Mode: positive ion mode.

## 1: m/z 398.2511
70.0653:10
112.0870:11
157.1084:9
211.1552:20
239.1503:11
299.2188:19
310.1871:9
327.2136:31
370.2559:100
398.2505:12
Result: Mass differences fit CO to 370.2559. Small ions: 157.1084 C6H13N4O+, 112.0870 C5H10N3+, 70.0653 C4H8N+. Eluted at 2.6 min.

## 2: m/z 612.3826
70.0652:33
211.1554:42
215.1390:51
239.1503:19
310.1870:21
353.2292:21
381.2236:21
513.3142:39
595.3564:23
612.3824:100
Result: Likely formula C27H49N9O7 ([M+H]+, ion C27H50N9O7+). Eluted at 2.6 min.
Chance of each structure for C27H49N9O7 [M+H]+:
  0.13 CCC(C)C(N)C(=O)NC(CCCNC(=N)N)C(=O)N1CCCC1C(=O)NC(C(=O)NC(CCC(N)=O)C(=O)O)C(C)C
  0.04 CCC(C)C(NC(=O)C(N)CCC(N)=O)C(=O)NC(CCCNC(=N)N)C(=O)N1CCCC1C(=O)NC(C(=O)O)C(C)C (in silico)
  0.83 not listed
Peak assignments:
  70.0652 C4H8N+
  211.1554 C10H19N4O+
  215.1390 C10H19N2O3+
  239.1503 C11H19N4O2+
  310.1870 C14H24N5O3+
  381.2236 C17H29N6O4+
  513.3142 C22H41N8O6+
  595.3564 C27H47N8O7+
  612.3824 C27H50N9O7+ precursor

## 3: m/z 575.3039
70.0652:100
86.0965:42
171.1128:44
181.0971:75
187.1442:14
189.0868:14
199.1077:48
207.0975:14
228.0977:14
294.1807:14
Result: Best ion formula, uncertain: C24H43N6O10+. Eluted at 2.6 min.
Peak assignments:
  70.0652 C4H8N+
  86.0965 C5H12N+
  171.1128 C8H15N2O2+
  181.0971 C9H13N2O2+
  187.1442 C9H19N2O2+
  189.0868 C7H13N2O4+
  199.1077 C9H15N2O3+
  207.0975 C7H15N2O5+
  228.0977 C9H14N3O4+
  294.1807 C15H24N3O3+

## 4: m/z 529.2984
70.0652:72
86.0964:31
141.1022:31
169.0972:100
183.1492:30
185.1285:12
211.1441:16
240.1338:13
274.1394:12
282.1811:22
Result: Best ion formula, uncertain: C23H41N6O8+. Eluted at 2.6 min.
Peak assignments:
  70.0652 C4H8N+
  86.0964 C5H12N+
  141.1022 C7H13N2O+
  169.0972 C8H13N2O2+
  183.1492 C10H19N2O+
  185.1285 C9H17N2O2+
  211.1441 C11H19N2O2+
  240.1338 C11H18N3O3+
  274.1394 C11H20N3O5+
  282.1811 C14H24N3O3+

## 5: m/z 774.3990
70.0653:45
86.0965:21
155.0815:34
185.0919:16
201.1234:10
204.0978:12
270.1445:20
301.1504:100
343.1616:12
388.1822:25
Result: Small ions: 155.0815 C7H11N2O2+, 86.0965 C5H12N+, 70.0653 C4H8N+. Eluted at 2.6 min.

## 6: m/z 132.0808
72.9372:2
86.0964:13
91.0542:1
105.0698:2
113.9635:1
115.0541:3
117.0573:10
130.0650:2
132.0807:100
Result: Composition C9H10N+; not identified further. Likely class: Indoles and derivatives. Eluted at 2.6 min.
Peak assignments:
  91.0542 C7H7+
  105.0698 C8H9+
  115.0541 C9H7+
  117.0573 C8H7N+•
  132.0807 C9H10N+ precursor

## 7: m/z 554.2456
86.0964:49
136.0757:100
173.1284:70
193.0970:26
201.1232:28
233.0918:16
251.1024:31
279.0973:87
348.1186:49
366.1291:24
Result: Likely formula C24H35N5O10 ([M+H]+, ion C24H36N5O10+). Likely class: Polypeptides. Eluted at 2.6 min.
Chance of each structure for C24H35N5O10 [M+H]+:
  0.09 CC(C)CC(NC(=O)C(CO)NC(=O)CNC(=O)C(Cc1ccc(O)cc1)NC(=O)C(N)CC(=O)O)C(=O)O (in silico)
  0.05 CCC(C)C(NC(=O)C(N)Cc1ccc(O)cc1)C(=O)NCC(=O)NC(CO)C(=O)NC(CC(=O)O)C(=O)O
  0.86 not listed
Peak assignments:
  86.0964 C5H12N+
  136.0757 C8H10NO+
  173.1284 C8H17N2O2+
  193.0970 C10H13N2O2+
  201.1232 C9H17N2O3+
  233.0918 C12H13N2O3+
  251.1024 C12H15N2O4+
  279.0973 C13H15N2O5+
  348.1186 C16H18N3O6+
  366.1291 C16H20N3O7+

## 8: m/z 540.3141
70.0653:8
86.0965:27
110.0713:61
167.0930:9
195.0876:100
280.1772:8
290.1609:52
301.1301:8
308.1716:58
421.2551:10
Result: Likely formula C24H41N7O7 ([M+H]+, ion C24H42N7O7+). Eluted at 2.7 min.
Chance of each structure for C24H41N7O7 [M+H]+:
  0.10 CCC(C)C(NC(=O)CNC(=O)C(N)Cc1cnc[nH]1)C(=O)NC(C(=O)NC(CC(C)C)C(=O)O)C(C)O (in silico)
  0.05 CCC(C)C(N)C(=O)NCC(=O)NC(Cc1cnc[nH]1)C(=O)NC(CC(C)C)C(=O)NC(C(=O)O)C(C)O (in silico)
  0.85 not listed
Peak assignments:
  70.0653 C4H8N+
  86.0965 C5H12N+
  110.0713 C5H8N3+
  167.0930 C7H11N4O+
  195.0876 C8H11N4O2+
  280.1772 C13H22N5O2+
  290.1609 C14H20N5O2+
  308.1716 C14H22N5O3+
  421.2551 C20H33N6O4+

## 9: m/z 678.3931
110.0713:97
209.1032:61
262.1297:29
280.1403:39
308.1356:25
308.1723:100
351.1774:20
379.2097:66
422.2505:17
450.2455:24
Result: Likely formula C31H51N9O8 ([M+H]+, ion C31H52N9O8+). Eluted at 2.7 min.
Peak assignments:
  110.0713 C5H8N3+
  209.1032 C9H13N4O2+
  262.1297 C12H16N5O2+
  280.1403 C12H18N5O3+
  308.1723 C14H22N5O3+
  351.1774 C15H23N6O4+
  450.2455 C20H32N7O5+

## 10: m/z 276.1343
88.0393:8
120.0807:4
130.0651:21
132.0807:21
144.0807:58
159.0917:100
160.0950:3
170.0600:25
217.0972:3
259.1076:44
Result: [M+H]+ of C14H17N3O3; probably tryptophylalanine, CC(NC(=O)C(N)Cc1c[nH]c2ccccc12)C(=O)O or a near isomer. Likely class: Carboxylic acids and derivatives. Eluted at 2.7 min.
Chance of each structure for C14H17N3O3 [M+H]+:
  0.75 tryptophylalanine, CC(NC(=O)C(N)Cc1c[nH]c2ccccc12)C(=O)O
  0.25 not listed
Peak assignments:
  88.0393 C3H6NO2+
  120.0807 C8H10N+
  130.0651 C9H8N+
  132.0807 C9H10N+
  144.0807 C10H10N+
  159.0917 C10H11N2+
  170.0600 C11H8NO+
  259.1076 C14H15N2O3+

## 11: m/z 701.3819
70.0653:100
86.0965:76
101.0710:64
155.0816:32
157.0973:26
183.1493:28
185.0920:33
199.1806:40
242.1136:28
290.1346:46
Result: Small ions: 157.0973 C7H13N2O2+, 155.0816 C7H11N2O2+, 101.0710 C4H9N2O+, 86.0965 C5H12N+, 70.0653 C4H8N+. Formula candidates: C39H50FN6O5+ (100% of fragment height). Eluted at 2.7 min.

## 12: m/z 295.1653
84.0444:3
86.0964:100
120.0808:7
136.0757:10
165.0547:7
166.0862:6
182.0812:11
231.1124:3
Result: [M+H]+ of C15H22N2O4; a weak lead is H-Leu-Tyr-OH, CC(C)CC(N)C(=O)NC(Cc1ccc(O)cc1)C(=O)O or something close to it. Likely class: Carboxylic acids and derivatives. Eluted at 2.7 min.
Chance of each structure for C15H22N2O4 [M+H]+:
  0.55 H-Leu-Tyr-OH, CC(C)CC(N)C(=O)NC(Cc1ccc(O)cc1)C(=O)O
  0.11 Ile-Tyr, CCC(C)C(N)C(=O)NC(Cc1ccc(O)cc1)C(=O)O
  0.34 not listed
Peak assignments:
  86.0964 C5H12N+
  120.0808 C8H10N+
  136.0757 C8H10NO+
  165.0547 C9H9O3+
  166.0862 C9H12NO2+
  182.0812 C9H12NO3+

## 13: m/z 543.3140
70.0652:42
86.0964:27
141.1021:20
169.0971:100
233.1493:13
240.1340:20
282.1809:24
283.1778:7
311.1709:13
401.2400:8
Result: Best ion formula, uncertain: C24H43N6O8+. Eluted at 2.7 min.
Peak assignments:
  70.0652 C4H8N+
  86.0964 C5H12N+
  141.1021 C7H13N2O+
  169.0971 C8H13N2O2+
  233.1493 C10H21N2O4+
  240.1340 C11H18N3O3+
  282.1809 C14H24N3O3+
  401.2400 C18H33N4O6+

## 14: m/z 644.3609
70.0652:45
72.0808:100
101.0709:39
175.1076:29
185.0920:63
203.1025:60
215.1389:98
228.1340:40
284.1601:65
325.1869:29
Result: Best ion formula, uncertain: C28H50N7O10+. Eluted at 2.7 min.
Chance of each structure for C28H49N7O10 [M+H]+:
  0.32 CC(N)C(=O)NC(CCCCN)C(=O)NC(CCC(=O)O)C(=O)NC(C(=O)N1CCCC1C(=O)NC(C(=O)O)C(C)C)C(C)O
  0.68 not listed
Peak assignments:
  70.0652 C4H8N+
  72.0808 C4H10N+
  101.0709 C4H9N2O+
  175.1076 C7H15N2O3+
  185.0920 C8H13N2O3+
  203.1025 C8H15N2O4+
  215.1389 C10H19N2O3+
  228.1340 C10H18N3O3+
  284.1601 C13H22N3O4+
  325.1869 C15H25N4O4+

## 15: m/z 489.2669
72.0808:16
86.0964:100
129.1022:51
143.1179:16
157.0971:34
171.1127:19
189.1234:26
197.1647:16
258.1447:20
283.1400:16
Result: Small ions: 171.1127 C8H15N2O2+, 157.0971 C7H13N2O2+, 143.1179 C7H15N2O+, 129.1022 C6H13N2O+, 86.0964 C5H12N+, 72.0808 C4H10N+. Eluted at 2.7 min.

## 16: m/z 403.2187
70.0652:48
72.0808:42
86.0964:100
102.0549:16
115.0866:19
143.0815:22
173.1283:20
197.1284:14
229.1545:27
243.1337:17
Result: Likely formula C17H30N4O7 ([M+H]+, ion C17H31N4O7+). A better scan would help confirm this. Eluted at 2.7 min.
Peak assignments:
  70.0652 C4H8N+
  72.0808 C4H10N+
  86.0964 C5H12N+
  102.0549 C4H8NO2+
  115.0866 C5H11N2O+
  143.0815 C6H11N2O2+
  173.1283 C8H17N2O2+
  197.1284 C10H17N2O2+
  229.1545 C11H21N2O3+
  243.1337 C11H19N2O4+

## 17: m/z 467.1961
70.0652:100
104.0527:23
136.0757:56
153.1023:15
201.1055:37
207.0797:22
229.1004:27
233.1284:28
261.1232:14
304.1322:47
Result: Likely formula C21H30N4O6S ([M+H]+, ion C21H31N4O6S+). Likely class: Polypeptides. Eluted at 2.7 min.
Chance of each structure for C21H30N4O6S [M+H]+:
  0.11 CSCCC(NC(=O)C1CCCN1C(=O)C(N)Cc1ccc(O)cc1)C(=O)NCC(=O)O (in silico)
  0.03 CSCCC(N)C(=O)N1CCCC1C(=O)NC(Cc1ccc(O)cc1)C(=O)NCC(=O)O (in silico)
  0.86 not listed
Peak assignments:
  70.0652 C4H8N+
  104.0527 C4H10NS+
  136.0757 C8H10NO+
  153.1023 C8H13N2O+
  201.1055 C9H17N2OS+
  233.1284 C13H17N2O2+
  261.1232 C14H17N2O3+

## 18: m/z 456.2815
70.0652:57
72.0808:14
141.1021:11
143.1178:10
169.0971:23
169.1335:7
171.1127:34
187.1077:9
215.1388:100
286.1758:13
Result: [M+H]+ of C21H37N5O6; a weak lead is CC(N)C(=O)NC(C)C(=O)N1CCCC1C(=O)NC(C(=O)NC(C(=O)O)C(C)C)C(C)C or something close to it. Likely class: Polypeptides. Eluted at 2.7 min.
Peak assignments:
  70.0652 C4H8N+
  72.0808 C4H10N+
  141.1021 C7H13N2O+
  143.1178 C7H15N2O+
  169.0971 C8H13N2O2+
  169.1335 C9H17N2O+
  171.1127 C8H15N2O2+
  187.1077 C8H15N2O3+
  215.1388 C10H19N2O3+
  286.1758 C13H24N3O4+

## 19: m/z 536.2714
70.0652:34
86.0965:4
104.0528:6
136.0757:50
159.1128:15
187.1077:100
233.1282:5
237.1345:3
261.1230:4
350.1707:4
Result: Likely formula C25H37N5O8 ([M+H]+, ion C25H38N5O8+). Eluted at 2.7 min.
Chance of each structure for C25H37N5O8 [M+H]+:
  0.08 CC(NC(=O)C1CCCN1C(=O)C(Cc1ccc(O)cc1)NC(=O)C(NC(=O)C(N)CO)C(C)C)C(=O)O (in silico)
  0.06 CC(NC(=O)C1CCCN1C(=O)C(CCCCNCC(=O)O)NC(=O)C(N)Cc1ccc(O)cc1)C(=O)O (in silico)
  0.03 CC(NC(=O)C1CCCN1C(=O)C(Cc1ccc(O)cc1)NC(=O)C(CO)NC(=O)C(N)C(C)C)C(=O)O (in silico)
  0.83 not listed
Peak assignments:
  70.0652 C4H8N+
  136.0757 C8H10NO+
  159.1128 C7H15N2O2+
  187.1077 C8H15N2O3+
  233.1282 C13H17N2O2+
  350.1707 C17H24N3O5+

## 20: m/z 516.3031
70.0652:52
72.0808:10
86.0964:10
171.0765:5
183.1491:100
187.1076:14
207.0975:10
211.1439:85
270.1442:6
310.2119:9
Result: Likely formula C23H41N5O8 ([M+H]+, ion C23H42N5O8+). Eluted at 2.7 min.
Peak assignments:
  70.0652 C4H8N+
  72.0808 C4H10N+
  86.0964 C5H12N+
  171.0765 C7H11N2O3+
  183.1491 C10H19N2O+
  187.1076 C8H15N2O3+
  207.0975 C7H15N2O5+
  211.1439 C11H19N2O2+
  270.1442 C12H20N3O4+
  310.2119 C16H28N3O3+

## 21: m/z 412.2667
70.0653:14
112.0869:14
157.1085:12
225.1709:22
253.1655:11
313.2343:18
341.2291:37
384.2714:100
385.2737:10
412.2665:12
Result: Mass differences fit CO to 384.2714. Small ions: 157.1085 C6H13N4O+, 112.0869 C5H10N3+, 70.0653 C4H8N+. Eluted at 2.8 min.

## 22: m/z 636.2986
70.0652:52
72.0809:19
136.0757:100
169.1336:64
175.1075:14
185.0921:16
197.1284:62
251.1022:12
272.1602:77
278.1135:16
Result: Likely formula C28H41N7O10 ([M+H]+, ion C28H42N7O10+). Eluted at 2.8 min.
Chance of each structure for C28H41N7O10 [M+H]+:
  0.11 CC(C)C(NC(=O)C1CCCN1)C(=O)NC(CO)C(=O)NC(CC(N)=O)C(=O)NC(Cc1ccc(O)cc1)C(=O)NCC(=O)O (in silico)
  0.89 not listed
Peak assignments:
  70.0652 C4H8N+
  72.0809 C4H10N+
  136.0757 C8H10NO+
  169.1336 C9H17N2O+
  175.1075 C7H15N2O3+
  185.0921 C8H13N2O3+
  197.1284 C10H17N2O2+
  251.1022 C12H15N2O4+
  272.1602 C12H22N3O4+
  278.1135 C13H16N3O4+

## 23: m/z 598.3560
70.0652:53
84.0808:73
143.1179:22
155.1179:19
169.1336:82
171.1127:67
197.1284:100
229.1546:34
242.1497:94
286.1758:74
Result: Best ion formula, uncertain: C27H48N7O8+. Eluted at 2.8 min.
Peak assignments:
  70.0652 C4H8N+
  84.0808 C5H10N+
  143.1179 C7H15N2O+
  155.1179 C8H15N2O+
  169.1336 C9H17N2O+
  171.1127 C8H15N2O2+
  197.1284 C10H17N2O2+
  229.1546 C11H21N2O3+
  242.1497 C11H20N3O3+
  286.1758 C13H24N3O4+

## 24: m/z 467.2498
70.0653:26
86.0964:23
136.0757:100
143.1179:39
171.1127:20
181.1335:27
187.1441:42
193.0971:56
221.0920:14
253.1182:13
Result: Likely formula C22H34N4O7 ([M+H]+, ion C22H35N4O7+). Eluted at 2.8 min.
Peak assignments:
  70.0653 C4H8N+
  86.0964 C5H12N+
  136.0757 C8H10NO+
  143.1179 C7H15N2O+
  171.1127 C8H15N2O2+
  181.1335 C10H17N2O+
  187.1441 C9H19N2O2+
  193.0971 C10H13N2O2+
  221.0920 C11H13N2O3+
  253.1182 C12H17N2O4+

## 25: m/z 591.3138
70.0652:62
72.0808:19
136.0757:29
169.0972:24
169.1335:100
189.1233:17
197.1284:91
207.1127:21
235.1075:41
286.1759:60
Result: Likely formula C28H42N6O8 ([M+H]+, ion C28H43N6O8+). Eluted at 2.8 min.
Peak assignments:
  70.0652 C4H8N+
  72.0808 C4H10N+
  136.0757 C8H10NO+
  169.0972 C8H13N2O2+
  169.1335 C9H17N2O+
  189.1233 C8H17N2O3+
  197.1284 C10H17N2O2+
  207.1127 C11H15N2O2+
  235.1075 C12H15N2O3+
  286.1759 C13H24N3O4+

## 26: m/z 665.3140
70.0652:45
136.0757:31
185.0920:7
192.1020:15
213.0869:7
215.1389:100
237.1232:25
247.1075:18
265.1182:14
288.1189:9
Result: Small ions: 136.0757 C8H10NO+, 70.0652 C4H8N+. Eluted at 2.8 min.

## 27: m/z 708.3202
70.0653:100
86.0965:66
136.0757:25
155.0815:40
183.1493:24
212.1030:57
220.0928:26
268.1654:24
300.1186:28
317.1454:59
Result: Small ions: 155.0815 C7H11N2O2+, 136.0757 C8H10NO+, 86.0965 C5H12N+, 70.0653 C4H8N+. Eluted at 2.8 min.

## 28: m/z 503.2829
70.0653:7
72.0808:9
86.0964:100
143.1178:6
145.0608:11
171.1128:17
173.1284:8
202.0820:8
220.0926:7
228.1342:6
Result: Likely formula C21H38N6O8 ([M+H]+, ion C21H39N6O8+). A better scan would help confirm this. Eluted at 2.8 min.
Peak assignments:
  70.0653 C4H8N+
  72.0808 C4H10N+
  86.0964 C5H12N+
  143.1178 C7H15N2O+
  145.0608 C5H9N2O3+
  171.1128 C8H15N2O2+
  173.1284 C8H17N2O2+
  202.0820 C7H12N3O4+
  220.0926 C7H14N3O5+
  228.1342 C10H18N3O3+

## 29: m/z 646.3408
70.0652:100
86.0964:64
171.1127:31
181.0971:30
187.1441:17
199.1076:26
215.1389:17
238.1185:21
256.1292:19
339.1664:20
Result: Small ions: 171.1127 C8H15N2O2+, 86.0964 C5H12N+, 70.0652 C4H8N+. Formula candidates: C27H48N7O11+ (100% of fragment height). Eluted at 2.8 min.

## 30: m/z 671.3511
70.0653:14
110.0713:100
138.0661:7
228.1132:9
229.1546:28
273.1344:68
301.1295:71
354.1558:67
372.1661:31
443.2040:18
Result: Likely formula C32H46N8O8 ([M+H]+, ion C32H47N8O8+). Eluted at 2.8 min.
Peak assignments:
  70.0653 C4H8N+
  110.0713 C5H8N3+
  138.0661 C6H8N3O+
  228.1132 C13H14N3O+
  229.1546 C11H21N2O3+
  273.1344 C14H17N4O2+
  301.1295 C15H17N4O3+
  354.1558 C18H20N5O3+
  443.2040 C21H27N6O5+

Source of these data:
Source given for the study: Mammalia
MS platform: Q Exactive
Study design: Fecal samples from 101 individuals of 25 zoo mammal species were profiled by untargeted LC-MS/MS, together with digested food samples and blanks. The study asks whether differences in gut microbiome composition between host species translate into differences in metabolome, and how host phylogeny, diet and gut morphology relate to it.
Material: in vitro digested food
Extract: 50% methanol
Method: LC-MS/MS, Q Exactive, DDA
Project: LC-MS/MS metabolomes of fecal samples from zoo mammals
Tags: Feces
